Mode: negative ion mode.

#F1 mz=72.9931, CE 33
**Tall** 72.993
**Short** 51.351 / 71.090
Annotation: Best ion formula, uncertain: C2HO3-. Possibly formed in the source. The spectrum may be mixed. RT 412 s.

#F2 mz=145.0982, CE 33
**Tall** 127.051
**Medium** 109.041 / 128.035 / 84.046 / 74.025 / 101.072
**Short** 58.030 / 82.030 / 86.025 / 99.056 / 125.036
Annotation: Ion C6H13N2O2-, likely [M-H]- of C6H14N2O2; structure open. The spectrum may be mixed. RT 412 s.

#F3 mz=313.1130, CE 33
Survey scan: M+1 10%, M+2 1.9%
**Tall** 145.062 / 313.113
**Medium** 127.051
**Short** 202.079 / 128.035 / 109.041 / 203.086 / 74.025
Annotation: Fragments with one fitting formula: 145.062 C5H9N2O3-, 128.035 C5H6NO3-, 127.051 C5H7N2O2-, 109.041 C5H5N2O-. RT 412 s.

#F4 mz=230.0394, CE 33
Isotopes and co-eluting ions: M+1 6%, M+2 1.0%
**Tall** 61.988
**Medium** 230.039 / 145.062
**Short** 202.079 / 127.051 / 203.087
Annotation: Unknown. RT 413 s.

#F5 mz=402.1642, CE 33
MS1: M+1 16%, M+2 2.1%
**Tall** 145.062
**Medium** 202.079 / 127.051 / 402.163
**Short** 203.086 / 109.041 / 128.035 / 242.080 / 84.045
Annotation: Fragments with one fitting formula: 145.062 C5H9N2O3-, 127.051 C5H7N2O2-. Formula candidates: C16H20N9O4- (score 0.46, explains 96%). RT 413 s.

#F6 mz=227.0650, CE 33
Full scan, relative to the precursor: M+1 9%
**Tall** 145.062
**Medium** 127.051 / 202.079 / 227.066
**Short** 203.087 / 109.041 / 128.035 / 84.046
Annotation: Fragments with one fitting formula: 145.062 C5H9N2O3-, 127.051 C5H7N2O2-. RT 413 s.

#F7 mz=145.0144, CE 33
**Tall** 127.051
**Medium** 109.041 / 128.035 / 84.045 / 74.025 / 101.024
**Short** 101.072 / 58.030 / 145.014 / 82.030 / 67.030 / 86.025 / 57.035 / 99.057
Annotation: Ion formula C5H5O5-; adduct and structure open. Another ion of the same compound would help confirm this. The spectrum may be mixed. RT 415 s.

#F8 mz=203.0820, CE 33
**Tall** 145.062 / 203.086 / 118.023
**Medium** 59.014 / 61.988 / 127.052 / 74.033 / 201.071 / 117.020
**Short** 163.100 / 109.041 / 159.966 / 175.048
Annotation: Fragments with one fitting formula: 109.041 C5H5N2O-, 59.014 C2H3O2-. The spectrum may be mixed. RT 416 s.

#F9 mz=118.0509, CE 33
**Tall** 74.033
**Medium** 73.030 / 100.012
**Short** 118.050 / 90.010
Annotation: Ion C4H8NO3-, likely [M-H]- of C4H9NO3; structure open. The spectrum may be mixed. RT 416 s.

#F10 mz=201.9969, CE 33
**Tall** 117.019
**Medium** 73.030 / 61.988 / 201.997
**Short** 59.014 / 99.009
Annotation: Unknown. The spectrum may be mixed. RT 417 s.

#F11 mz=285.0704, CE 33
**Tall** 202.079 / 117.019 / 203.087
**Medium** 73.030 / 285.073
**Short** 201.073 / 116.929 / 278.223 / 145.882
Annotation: Fragments with one fitting formula: 117.019 C4H5O4-, 73.030 C3H5O2-. RT 417 s.

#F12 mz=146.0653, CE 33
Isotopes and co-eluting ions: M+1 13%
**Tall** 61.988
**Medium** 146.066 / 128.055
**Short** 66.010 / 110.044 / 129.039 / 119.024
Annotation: Ion formula C5H9N2O3-; adduct and structure open. Likely class: Carboxylic acids and derivatives. What was isolated is the M+1 isotope of that ion. RT 417 s.

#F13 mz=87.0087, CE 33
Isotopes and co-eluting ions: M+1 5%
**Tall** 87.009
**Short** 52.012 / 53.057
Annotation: Ion formula C3H3O3-; adduct and structure open. Another ion of the same compound would help confirm this. RT 417 s.

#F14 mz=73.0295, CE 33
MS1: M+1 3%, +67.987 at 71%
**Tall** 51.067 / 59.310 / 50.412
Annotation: Ion formula C3H5O2-; adduct and structure open. Possibly formed in the source. Some main peaks are unassigned, so the spectrum may be mixed. RT 420 s.

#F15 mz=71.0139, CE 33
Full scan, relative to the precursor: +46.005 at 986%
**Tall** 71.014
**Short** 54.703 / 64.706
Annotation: Ion formula C3H3O2-; adduct and structure open. Another ion of the same compound would help confirm this. RT 424 s.

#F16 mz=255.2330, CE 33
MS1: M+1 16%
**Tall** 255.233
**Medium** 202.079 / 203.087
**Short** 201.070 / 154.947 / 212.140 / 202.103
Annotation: Ion C16H31O2-, likely [M-H]- of C16H32O2; structure open. RT 425 s.

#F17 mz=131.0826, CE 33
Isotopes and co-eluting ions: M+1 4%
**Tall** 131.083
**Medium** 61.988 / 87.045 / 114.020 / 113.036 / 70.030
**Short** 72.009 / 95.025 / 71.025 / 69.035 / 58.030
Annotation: Ion formula C5H11N2O2-; adduct and structure open. RT 427 s.

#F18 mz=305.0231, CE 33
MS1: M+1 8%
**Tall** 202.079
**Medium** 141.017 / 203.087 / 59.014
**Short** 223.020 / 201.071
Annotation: Likely salt cluster ion: C8H12O8Na3-. RT 429 s.

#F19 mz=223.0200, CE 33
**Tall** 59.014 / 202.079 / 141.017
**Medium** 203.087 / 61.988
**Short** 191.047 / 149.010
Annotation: Likely salt cluster ion: C6H9O6Na2-. RT 430 s.

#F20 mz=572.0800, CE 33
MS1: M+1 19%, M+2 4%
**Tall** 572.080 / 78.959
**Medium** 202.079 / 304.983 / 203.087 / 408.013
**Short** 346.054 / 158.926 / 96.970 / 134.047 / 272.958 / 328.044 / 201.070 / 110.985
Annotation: Tentatively CC1OC(OP(=O)(O)OP(=O)(O)OCC2OC(n3cnc4c(N)ncnc43)C(O)C2O)C(O)C(O)C1O or a related isomer (C16H25N5O14P2, [M-H]-). Likely class: Purine nucleotides. RT 432 s.
Chance of each structure for C16H25N5O14P2 [M-H]-: CC1OC(OP(=O)(O)OP(=O)(O)OCC2OC(n3cnc4c(N)ncnc43)C(O)C2O)C(O)C(O)C1O: 21% | COC1OC(COP(=O)(O)OP(=O)(O)OCC2OC(n3cnc4c(N)ncnc43)C(O)C2O)C(O)C1O: 5% | not listed: 74%
Peaks: 78.959 O3P- | 96.970 H2O4P- | 134.047 C5H4N5- | 304.983 C6H11O10P2- | 328.044 C9H15NO10P- | 572.080 C16H24N5O14P2- precursor

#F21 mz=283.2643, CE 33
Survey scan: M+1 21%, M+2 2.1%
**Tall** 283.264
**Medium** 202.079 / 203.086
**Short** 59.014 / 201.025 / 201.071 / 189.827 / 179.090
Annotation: Ion formula C18H35O2-; adduct and structure open. RT 433 s.

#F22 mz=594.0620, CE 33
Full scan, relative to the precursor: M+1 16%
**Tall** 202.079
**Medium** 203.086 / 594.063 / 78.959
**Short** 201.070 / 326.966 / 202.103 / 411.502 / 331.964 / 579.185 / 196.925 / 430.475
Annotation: Tentatively CC1OC(OP(=O)(O)OP(=O)(O)OCC2OC(n3cnc4c(N)ncnc43)C(O)C2O)C(O)C(O)C1O or a related isomer (C16H25N5O14P2, [M+Na-2H]-). Likely class: Purine nucleotides. Another ion of the same compound would help confirm this. RT 433 s.
Peaks: 78.959 O3P- | 594.063 C16H23N5NaO14P2- precursor

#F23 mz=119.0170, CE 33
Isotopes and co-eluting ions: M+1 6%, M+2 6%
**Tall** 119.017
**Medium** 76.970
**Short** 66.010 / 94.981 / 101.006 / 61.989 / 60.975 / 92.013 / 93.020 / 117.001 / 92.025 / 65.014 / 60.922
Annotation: Reads as inorganic or metal-containing ion. A better scan would help confirm this. RT 434 s.

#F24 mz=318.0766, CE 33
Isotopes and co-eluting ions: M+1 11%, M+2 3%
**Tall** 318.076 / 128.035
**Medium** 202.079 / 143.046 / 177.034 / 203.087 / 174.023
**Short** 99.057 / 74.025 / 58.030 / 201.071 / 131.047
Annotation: Tentatively NC(CSCN1C(=O)CCC1C(=O)O)C(=O)NCC(=O)O or a related isomer (C11H17N3O6S, [M-H]-). Likely class: Carboxylic acids and derivatives. A better scan would help confirm this. RT 435 s.
Chance of each structure for C11H17N3O6S [M-H]-: NC(CSCN1C(=O)CCC1C(=O)O)C(=O)NCC(=O)O: 52% | not listed: 48%
Peaks: 58.030 C2H4NO- | 74.025 C2H4NO2- | 99.057 C4H7N2O- | 128.035 C5H6NO3- (C6H10N2O3S lost) | 143.046 C5H7N2O3- (C6H9NO3S lost) | 174.023 C6H8NO3S- (C5H8N2O3 lost) | 177.034 C5H9N2O3S- (C6H7NO3 lost) | 318.076 C11H16N3O6S- precursor

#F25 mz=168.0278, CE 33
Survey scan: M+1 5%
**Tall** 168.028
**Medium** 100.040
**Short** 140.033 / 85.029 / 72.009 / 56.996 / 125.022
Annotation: [M+Na-2H]- of C5H9NO4, probably glutamic acid, NC(CCC(=O)O)C(=O)O. Another ion of the same compound would help confirm this. RT 437 s.
Peaks: 56.996 H2NaO2- (C5H5NO2 lost) | 72.009 C2H2NO2- (C3H5NaO2 lost) | 85.029 C4H5O2- (CH2NNaO2 lost) | 100.040 C4H6NO2- (CHNaO2 lost) | 125.022 C4H6NaO3- (HNCO lost) | 140.033 C4H7NNaO3- (CO lost) | 168.028 C5H7NNaO4- precursor

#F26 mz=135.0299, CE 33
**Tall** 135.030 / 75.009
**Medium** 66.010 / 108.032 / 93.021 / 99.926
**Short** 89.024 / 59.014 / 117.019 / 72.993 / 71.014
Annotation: Ion formula C4H7O5-; adduct and structure open. The spectrum may be mixed. RT 438 s.

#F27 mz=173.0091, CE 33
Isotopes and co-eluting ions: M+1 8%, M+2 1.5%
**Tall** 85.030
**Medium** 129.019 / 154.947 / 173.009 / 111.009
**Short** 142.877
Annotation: [M-H]- of C6H6O6, probably Aconitic acid, O=C(O)C=C(CC(=O)O)C(=O)O. Likely class: Carboxylic acids and derivatives. RT 438 s.
Chance of each structure for C6H6O6 [M-H]-: Aconitic acid, O=C(O)C=C(CC(=O)O)C(=O)O: 87% | not listed: 13%
Peaks: 85.030 C4H5O2- (C2O4 lost) | 111.009 C5H3O3- (CH2O3 lost) | 129.019 C5H5O4- (CO2 lost) | 173.009 C6H5O6- precursor

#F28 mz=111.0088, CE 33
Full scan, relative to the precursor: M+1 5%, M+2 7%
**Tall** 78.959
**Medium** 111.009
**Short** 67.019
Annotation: Ion C5H3O3-, likely [M-H]- of C5H4O3; structure open. Some main peaks are unassigned, so the spectrum may be mixed. RT 438 s.

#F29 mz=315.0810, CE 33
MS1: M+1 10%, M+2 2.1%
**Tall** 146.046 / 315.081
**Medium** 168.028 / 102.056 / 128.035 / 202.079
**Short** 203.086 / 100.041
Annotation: Fragments with one fitting formula: 146.046 C5H8NO4-, 128.035 C5H6NO3-, 102.056 C4H8NO2-. RT 439 s.

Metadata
Acquired on: Thermo Orbitrap Exploris 120
Preparation in this study: 25 mg colon homogenized in cold 80% methanol, dried, reconstituted; HILIC (BEH Amide) LC on Orbitrap Exploris 120, negative ESI, m/z 70-1050; pooled QC injected every 10 runs.
Run type: pooled QC
Run details: chromatography: HILIC; ACQUITY UPLC BEH Amide (150 x 2.1 mm, 1.7 μm); material: Colon
Dataset: The colon tissues from TIGARf/f mice,DSS-induced TIGARf/f mice,TIGARf/fVil1-Cre mice and DSS-induced TIGARf/fVil1-Cre mice
